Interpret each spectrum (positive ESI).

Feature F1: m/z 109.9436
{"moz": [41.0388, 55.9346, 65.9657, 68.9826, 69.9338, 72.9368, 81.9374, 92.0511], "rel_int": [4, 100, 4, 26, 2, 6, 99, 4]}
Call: Likely inorganic or metal-containing ion.

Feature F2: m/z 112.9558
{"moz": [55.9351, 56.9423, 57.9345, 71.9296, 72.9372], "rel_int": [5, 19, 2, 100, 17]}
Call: Likely inorganic or metal-containing ion.

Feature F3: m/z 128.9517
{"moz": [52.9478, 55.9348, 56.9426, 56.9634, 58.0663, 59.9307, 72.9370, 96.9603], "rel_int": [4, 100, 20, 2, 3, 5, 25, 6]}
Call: Likely inorganic or metal-containing ion.

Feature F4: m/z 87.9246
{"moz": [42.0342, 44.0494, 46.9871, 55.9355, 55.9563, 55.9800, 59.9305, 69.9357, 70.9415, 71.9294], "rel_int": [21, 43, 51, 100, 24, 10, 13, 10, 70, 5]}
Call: Likely inorganic or metal-containing ion.

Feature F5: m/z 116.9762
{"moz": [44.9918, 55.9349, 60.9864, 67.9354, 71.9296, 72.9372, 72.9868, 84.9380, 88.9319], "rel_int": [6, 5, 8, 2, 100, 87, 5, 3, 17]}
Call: Likely inorganic or metal-containing ion.

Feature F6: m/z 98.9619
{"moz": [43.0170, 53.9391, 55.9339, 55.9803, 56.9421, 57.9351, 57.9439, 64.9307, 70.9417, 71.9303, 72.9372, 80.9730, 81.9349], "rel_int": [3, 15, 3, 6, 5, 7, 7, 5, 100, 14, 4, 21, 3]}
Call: Likely inorganic or metal-containing ion.

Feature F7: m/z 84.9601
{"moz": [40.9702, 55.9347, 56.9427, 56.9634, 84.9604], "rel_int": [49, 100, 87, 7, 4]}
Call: Likely inorganic or metal-containing ion.

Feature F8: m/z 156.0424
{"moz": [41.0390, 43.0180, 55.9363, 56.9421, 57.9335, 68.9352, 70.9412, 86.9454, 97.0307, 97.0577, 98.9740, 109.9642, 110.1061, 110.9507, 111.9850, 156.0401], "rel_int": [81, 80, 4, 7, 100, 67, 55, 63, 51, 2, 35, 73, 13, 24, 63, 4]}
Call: Low-mass fragments fit 43.0180 C2H3O+, 41.0390 C3H5+. No confident formula. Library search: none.

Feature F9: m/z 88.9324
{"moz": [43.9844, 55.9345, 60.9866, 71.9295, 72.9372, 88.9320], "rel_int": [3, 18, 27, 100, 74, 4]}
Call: Likely inorganic or metal-containing ion.

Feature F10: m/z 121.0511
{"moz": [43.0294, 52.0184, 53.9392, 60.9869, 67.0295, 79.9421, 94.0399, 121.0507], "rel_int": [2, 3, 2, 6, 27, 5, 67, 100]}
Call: [M+H]+ of C5H4N4, probably Purine, c1ncc2nc[nH]c2n1. Class: Diazines.
Chance of each structure for C5H4N4 [M+H]+: Purine, c1ncc2nc[nH]c2n1, p=80% | 4-aminopyrimidine-5-carbonitrile, N#Cc1cncnc1N, p=4% | 1H-pyrrolo[2,3-d]imidazol-5-imine, N=C1C=c2[nH]cnc2=N1, p=3% | none of these, p=13%
Annotated peaks: 52.0184 C3H2N+ (C2H3N3 lost) | 67.0295 C3H3N2+ (C2H2N2 lost) | 94.0399 C4H4N3+ (HCN lost) | 121.0507 precursor

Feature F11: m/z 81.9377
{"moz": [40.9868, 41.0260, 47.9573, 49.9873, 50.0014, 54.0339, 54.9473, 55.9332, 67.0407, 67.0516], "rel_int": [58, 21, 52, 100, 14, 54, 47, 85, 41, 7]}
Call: Likely inorganic or metal-containing ion.

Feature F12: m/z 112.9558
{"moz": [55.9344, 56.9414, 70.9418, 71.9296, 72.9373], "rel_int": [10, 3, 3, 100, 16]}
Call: Likely inorganic or metal-containing ion.

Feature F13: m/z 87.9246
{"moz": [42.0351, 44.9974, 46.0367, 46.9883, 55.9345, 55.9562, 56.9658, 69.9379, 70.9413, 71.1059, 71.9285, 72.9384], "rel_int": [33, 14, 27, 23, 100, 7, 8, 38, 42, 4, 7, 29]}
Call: Likely inorganic or metal-containing ion.

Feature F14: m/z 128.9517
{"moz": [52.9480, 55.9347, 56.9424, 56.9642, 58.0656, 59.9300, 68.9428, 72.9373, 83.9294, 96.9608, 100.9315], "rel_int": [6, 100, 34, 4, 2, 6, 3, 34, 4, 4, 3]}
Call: Likely inorganic or metal-containing ion.

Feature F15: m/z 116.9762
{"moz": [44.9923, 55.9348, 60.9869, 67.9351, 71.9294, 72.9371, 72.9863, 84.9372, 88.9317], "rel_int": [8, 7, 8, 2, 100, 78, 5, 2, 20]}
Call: Likely inorganic or metal-containing ion.

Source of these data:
Sample origin: Homo sapiens
Mass spectrometer: 6545 Q-TOF LC/MS
Sample metadata: dose: 20 uL injection
Dataset: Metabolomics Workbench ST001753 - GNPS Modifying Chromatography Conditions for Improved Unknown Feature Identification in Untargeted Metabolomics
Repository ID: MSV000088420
